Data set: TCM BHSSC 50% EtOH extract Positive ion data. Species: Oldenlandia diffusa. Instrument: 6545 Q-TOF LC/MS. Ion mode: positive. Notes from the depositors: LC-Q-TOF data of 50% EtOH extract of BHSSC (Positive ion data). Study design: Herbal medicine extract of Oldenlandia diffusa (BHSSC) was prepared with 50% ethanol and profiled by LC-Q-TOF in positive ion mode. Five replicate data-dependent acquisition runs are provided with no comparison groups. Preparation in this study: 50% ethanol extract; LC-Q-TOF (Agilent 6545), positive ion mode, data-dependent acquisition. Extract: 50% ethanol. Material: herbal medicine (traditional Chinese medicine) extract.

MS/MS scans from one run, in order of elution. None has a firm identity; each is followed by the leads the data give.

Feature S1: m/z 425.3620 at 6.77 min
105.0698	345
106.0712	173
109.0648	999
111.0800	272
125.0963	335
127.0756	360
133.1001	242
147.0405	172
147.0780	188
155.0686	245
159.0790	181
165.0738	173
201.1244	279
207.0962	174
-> Tentatively DINCH, CC(C)CCCCCCOC(=O)C1CCCCC1C(=O)OCCCCCCC(C)C (C26H48O4, [M+H]+).
Peaks: 105.0698 = C8H9+; 109.0648 = C7H9O+; 111.0800 = C7H11O+; 125.0963 = C8H13O+; 127.0756 = C7H11O2+; 159.0790 = C11H11O+
Structure candidates for C26H48O4 [M+H]+, most likely first: 57% DINCH, CC(C)CCCCCCOC(=O)C1CCCCC1C(=O)OCCCCCCC(C)C; 6% dinonyl cyclohexane-1,2-dicarboxylate, CCCCCCCCCOC(=O)C1CCCCC1C(=O)OCCCCCCCCC; 37% other

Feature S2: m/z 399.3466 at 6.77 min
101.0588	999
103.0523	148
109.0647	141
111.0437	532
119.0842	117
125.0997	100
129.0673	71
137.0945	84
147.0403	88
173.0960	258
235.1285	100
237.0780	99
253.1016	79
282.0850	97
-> Likely formula C24H46O4 ([M+H]+, ion C24H47O4+). Likely class: Fatty Acyls.
Peaks: 101.0588 = C5H9O2+; 109.0647 = C7H9O+; 111.0437 = C6H7O2+; 119.0842 = C9H11+
Structure candidates for C24H46O4 [M+H]+, most likely first: 15% bis(7-methyloctyl) hexanedioate, CC(C)CCCCCCOC(=O)CCCCC(=O)OCCCCCCC(C)C; 7% 6-octadecoxy-6-oxohexanoic acid, CCCCCCCCCCCCCCCCCCOC(=O)CCCCC(=O)O; 5% dinonyl hexanedioate, CCCCCCCCCOC(=O)CCCCC(=O)OCCCCCCCCC; 3% 6-O-decyl 1-O-octyl hexanedioate, CCCCCCCCCCOC(=O)CCCCC(=O)OCCCCCCCC; 70% other

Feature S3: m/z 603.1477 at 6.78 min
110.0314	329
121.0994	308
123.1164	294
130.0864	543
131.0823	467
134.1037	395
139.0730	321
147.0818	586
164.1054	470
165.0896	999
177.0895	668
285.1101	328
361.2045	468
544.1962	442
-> Small ions: 130.0864 C6H12NO2+, 123.1164 C9H15+.

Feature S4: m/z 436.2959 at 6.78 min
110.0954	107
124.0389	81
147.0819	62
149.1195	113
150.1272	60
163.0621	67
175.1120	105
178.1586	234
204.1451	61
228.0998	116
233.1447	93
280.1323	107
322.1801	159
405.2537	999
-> Tentative composition C27H38N3O2+.
Peaks: 110.0954 = C7H12N+; 124.0389 = C6H6NO2+; 149.1195 = C10H15N+•; 150.1272 = C10H16N+; 175.1120 = C12H15O+; 178.1586 = C12H20N+; 228.0998 = C14H14NO2+; 280.1323 = C18H18NO2+; 322.1801 = C21H24NO2+; 405.2537 = C26H33N2O2+ loss of CH5N
Structure candidates for C27H37N3O2 [M+H]+, most likely first: 18% CNCCN1CCC(c2ccc3[nH]c(-c4ccc(OC)c(OC)c4)c(C(C)C)c3c2)CC1; 82% other

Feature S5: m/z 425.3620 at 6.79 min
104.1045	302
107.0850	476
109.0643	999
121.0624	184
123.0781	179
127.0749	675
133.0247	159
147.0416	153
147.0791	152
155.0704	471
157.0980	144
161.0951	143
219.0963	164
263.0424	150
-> Tentatively DINCH, CC(C)CCCCCCOC(=O)C1CCCCC1C(=O)OCCCCCCC(C)C (C26H48O4, [M+H]+).
Peaks: 107.0850 = C8H11+; 109.0643 = C7H9O+; 127.0749 = C7H11O2+; 147.0791 = C10H11O+; 155.0704 = C8H11O3+; 161.0951 = C11H13O+
Structure candidates for C26H48O4 [M+H]+, most likely first: 57% DINCH, CC(C)CCCCCCOC(=O)C1CCCCC1C(=O)OCCCCCCC(C)C; 4% dinonyl cyclohexane-1,2-dicarboxylate, CCCCCCCCCOC(=O)C1CCCCC1C(=O)OCCCCCCCCC; 39% other

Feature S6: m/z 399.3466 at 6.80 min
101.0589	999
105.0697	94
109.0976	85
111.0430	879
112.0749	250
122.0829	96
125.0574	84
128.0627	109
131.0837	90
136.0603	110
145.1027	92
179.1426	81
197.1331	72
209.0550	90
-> Likely formula C24H46O4 ([M+H]+, ion C24H47O4+). Likely class: Fatty Acyls.
Peaks: 101.0589 = C5H9O2+; 105.0697 = C8H9+; 111.0430 = C6H7O2+; 179.1426 = C12H19O+
Structure candidates for C24H46O4 [M+H]+, most likely first: 15% bis(7-methyloctyl) hexanedioate, CC(C)CCCCCCOC(=O)CCCCC(=O)OCCCCCCC(C)C; 6% 6-octadecoxy-6-oxohexanoic acid, CCCCCCCCCCCCCCCCCCOC(=O)CCCCC(=O)O; 5% dinonyl hexanedioate, CCCCCCCCCOC(=O)CCCCC(=O)OCCCCCCCCC; 3% 6-(16-methylheptadecoxy)-6-oxohexanoic acid, CC(C)CCCCCCCCCCCCCCCOC(=O)CCCCC(=O)O; 3% 6-O-decyl 1-O-octyl hexanedioate, CCCCCCCCCCOC(=O)CCCCC(=O)OCCCCCCCC; 68% other

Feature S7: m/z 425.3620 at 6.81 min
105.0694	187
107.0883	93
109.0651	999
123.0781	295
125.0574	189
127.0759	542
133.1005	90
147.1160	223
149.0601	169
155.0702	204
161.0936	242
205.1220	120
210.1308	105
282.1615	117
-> Tentatively DINCH, CC(C)CCCCCCOC(=O)C1CCCCC1C(=O)OCCCCCCC(C)C (C26H48O4, [M+H]+).
Peaks: 105.0694 = C8H9+; 109.0651 = C7H9O+; 127.0759 = C7H11O2+; 147.1160 = C11H15+; 149.0601 = C9H9O2+; 155.0702 = C8H11O3+; 205.1220 = C13H17O2+
Structure candidates for C26H48O4 [M+H]+, most likely first: 57% DINCH, CC(C)CCCCCCOC(=O)C1CCCCC1C(=O)OCCCCCCC(C)C; 4% dinonyl cyclohexane-1,2-dicarboxylate, CCCCCCCCCOC(=O)C1CCCCC1C(=O)OCCCCCCCCC; 39% other

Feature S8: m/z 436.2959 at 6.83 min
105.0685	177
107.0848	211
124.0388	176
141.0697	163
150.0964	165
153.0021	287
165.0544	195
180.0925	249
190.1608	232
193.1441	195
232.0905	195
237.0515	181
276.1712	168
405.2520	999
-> Neutral losses: CH5N to 405.2520. Small ions: 141.0697 C11H9+, 107.0848 C8H11+.
